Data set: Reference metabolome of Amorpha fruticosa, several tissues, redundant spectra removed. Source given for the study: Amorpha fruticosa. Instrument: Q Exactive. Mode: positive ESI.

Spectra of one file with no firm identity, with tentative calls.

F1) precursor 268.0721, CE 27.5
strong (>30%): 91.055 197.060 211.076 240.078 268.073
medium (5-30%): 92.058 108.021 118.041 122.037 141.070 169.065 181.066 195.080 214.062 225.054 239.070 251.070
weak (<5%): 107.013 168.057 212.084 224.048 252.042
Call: Mass differences fit CO to 240.078. Low-mass fragments fit 141.070 C11H9+, 91.055 C7H7+. No confident formula. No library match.

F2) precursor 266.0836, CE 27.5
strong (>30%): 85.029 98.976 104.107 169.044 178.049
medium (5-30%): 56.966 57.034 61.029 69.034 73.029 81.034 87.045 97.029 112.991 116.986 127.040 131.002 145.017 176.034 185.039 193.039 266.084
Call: Low-mass fragments fit 97.029 C5H5O2+. No confident formula. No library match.

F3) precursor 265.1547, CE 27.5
strong (>30%): 72.082 [C4H10N+]
medium (5-30%): 55.055 [C4H7+] 120.081 [C8H10N+] 166.087 [C9H12NO2+ (loss of C5H9NO)]
weak (<5%): 265.155 [C14H21N2O3+ (precursor)]
Call: [M+H]+ of C14H20N2O3; probably Valylphenylalanine, CC(C)C(N)C(=O)NC(Cc1ccccc1)C(=O)O or a near isomer. Estimated probability 0.77.
Ranked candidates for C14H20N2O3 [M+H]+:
Valylphenylalanine, CC(C)C(N)C(=O)NC(Cc1ccccc1)C(=O)O, p=0.77
not listed, p=0.23

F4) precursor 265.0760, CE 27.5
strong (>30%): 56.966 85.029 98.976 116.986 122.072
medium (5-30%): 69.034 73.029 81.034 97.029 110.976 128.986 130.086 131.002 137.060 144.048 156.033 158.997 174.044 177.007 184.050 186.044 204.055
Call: Low-mass fragments fit 137.060 C8H9O2+, 122.072 C6H8N3+. No confident formula. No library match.

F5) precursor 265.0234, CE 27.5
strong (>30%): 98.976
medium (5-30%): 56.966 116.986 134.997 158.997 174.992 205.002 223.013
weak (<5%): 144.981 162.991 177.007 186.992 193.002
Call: Reads as calcium adduct ion (CaC7H13O8+). Estimated probability 0.92.

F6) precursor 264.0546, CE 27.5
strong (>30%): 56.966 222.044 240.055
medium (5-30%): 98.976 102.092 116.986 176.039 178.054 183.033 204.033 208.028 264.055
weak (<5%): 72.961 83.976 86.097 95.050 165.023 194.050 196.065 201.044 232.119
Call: Reads as calcium adduct ion (CaC11H14NO4+). Estimated probability 0.88.

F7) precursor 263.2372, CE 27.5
strong (>30%): 67.055 [C5H7+] 81.071 [C6H9+] 95.086 [C7H11+] 109.102 [C8H13+] 263.237 [C18H31O+ (precursor)]
medium (5-30%): 55.055 [C4H7+] 57.071 [C4H9+] 69.071 [C5H9+] 79.055 [C6H7+] 83.086 [C6H11+] 91.055 [C7H7+] 93.070 [C7H9+] 105.070 [C8H9+] 107.086 [C8H11+] 119.086 [C9H11+] 121.101 [C9H13+] 123.117 [C9H15+] 133.101 [C10H13+] 135.117 [C10H15+] 147.117 [C11H15+] 165.164 [C12H21+ (loss of C6H10O)] 245.227 [C18H29+ (loss of H2O)]
Call: The ion is C18H31O+. Estimated probability 1.00.

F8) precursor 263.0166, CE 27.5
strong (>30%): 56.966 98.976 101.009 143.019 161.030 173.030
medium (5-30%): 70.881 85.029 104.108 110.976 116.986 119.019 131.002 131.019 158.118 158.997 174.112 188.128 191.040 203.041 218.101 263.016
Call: Low-mass fragments fit 85.029 C4H5O2+. No confident formula. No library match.

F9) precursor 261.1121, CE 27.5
strong (>30%): 261.112 [C15H17O4+ (precursor)]
medium (5-30%): 85.029 [C4H5O2+] 145.065 [C10H9O+] 161.060 [C10H9O2+] 173.060 [C11H9O2+ (loss of C4H8O2)] 201.091 [C13H13O2+ (loss of C2H4O2)] 203.070 [C12H11O3+ (loss of C3H6O)] 215.107 [C14H15O2+ (loss of CH2O2)] 243.102 [C15H15O3+ (loss of H2O)]
weak (<5%): 57.034 [C3H5O+] 69.946 81.070 [C6H9+] 107.049 [C7H7O+] 117.070 [C9H9+] 131.049 [C9H7O+] 135.044 [C8H7O2+] 159.044 [C10H7O2+] 159.081 [C11H11O+] 161.024 [C9H5O3+] 177.091 [C11H13O2+ (loss of C4H4O2)] 185.060 [C12H9O2+ (loss of C3H8O2)] 201.055 [C12H9O3+ (loss of C3H8O)]
Call: C15H17O4+; most likely C15H16O4 as [M+H]+. No structure assigned. Estimated probability 0.90.
Ranked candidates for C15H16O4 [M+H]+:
CC1(C)C=Cc2c(ccc3c2OC(CO)CC3=O)O1 (in silico), p=0.13
CC1(C)C=Cc2cc3c(cc2O1)OC(CO)CC3=O (in silico), p=0.03
not listed, p=0.84

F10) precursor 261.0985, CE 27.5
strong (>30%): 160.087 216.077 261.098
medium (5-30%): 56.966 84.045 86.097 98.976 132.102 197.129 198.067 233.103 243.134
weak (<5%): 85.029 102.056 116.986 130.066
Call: Mass differences fit CO to 233.103, CH3NO to 216.077. Low-mass fragments fit 160.087 C9H10N3+, 132.102 C6H14NO2+. Tentative formulas, best first: C12H13N4O3+, score 0.32. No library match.

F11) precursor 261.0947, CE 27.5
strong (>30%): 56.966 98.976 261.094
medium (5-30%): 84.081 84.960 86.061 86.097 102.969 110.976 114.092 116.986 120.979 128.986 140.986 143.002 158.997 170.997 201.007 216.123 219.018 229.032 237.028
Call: Low-mass fragments fit 114.092 C6H12NO+, 86.061 C4H8NO+. No confident formula. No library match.

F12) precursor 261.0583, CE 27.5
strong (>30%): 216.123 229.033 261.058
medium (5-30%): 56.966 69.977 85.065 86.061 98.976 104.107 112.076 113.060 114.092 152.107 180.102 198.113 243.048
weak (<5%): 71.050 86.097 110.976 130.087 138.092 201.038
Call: Mass differences fit H2O to 243.048, CH4O to 229.033. No confident formula. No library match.

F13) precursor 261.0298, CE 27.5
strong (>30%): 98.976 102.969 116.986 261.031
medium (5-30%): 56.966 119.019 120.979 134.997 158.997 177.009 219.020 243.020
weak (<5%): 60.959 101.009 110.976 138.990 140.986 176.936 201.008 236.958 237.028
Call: Reads as calcium adduct ion (CaC8H13O7+). Estimated probability 0.66.

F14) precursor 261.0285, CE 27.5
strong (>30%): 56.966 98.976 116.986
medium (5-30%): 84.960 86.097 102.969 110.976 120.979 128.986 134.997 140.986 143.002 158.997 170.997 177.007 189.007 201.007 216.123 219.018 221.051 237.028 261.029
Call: Reads as calcium adduct ion (CaC8H13O7+). Estimated probability 0.66.

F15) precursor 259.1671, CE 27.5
strong (>30%): 259.167 [C15H24NaO2+ (precursor)]
weak (<5%): 56.966 79.055 [C6H7+] 81.070 [C6H9+] 91.055 [C7H7+] 93.070 [C7H9+] 95.086 [C7H11+] 105.070 [C8H9+] 107.086 [C8H11+] 117.070 [C9H9+] 119.086 [C9H11+] 129.070 [C10H9+] 131.086 [C10H11+] 133.102 [C10H13+] 143.086 145.101 [C11H13+] 147.118 [C11H15+] 159.117 [C12H15+] 171.117 [C13H15+ (loss of C2H9NaO2)] 173.133 [C13H17+ (loss of C2H7NaO2)] 198.044 241.196
Call: C15H24NaO2+; most likely C15H24O2 as [M+Na]+. No structure assigned. Estimated probability 0.84.
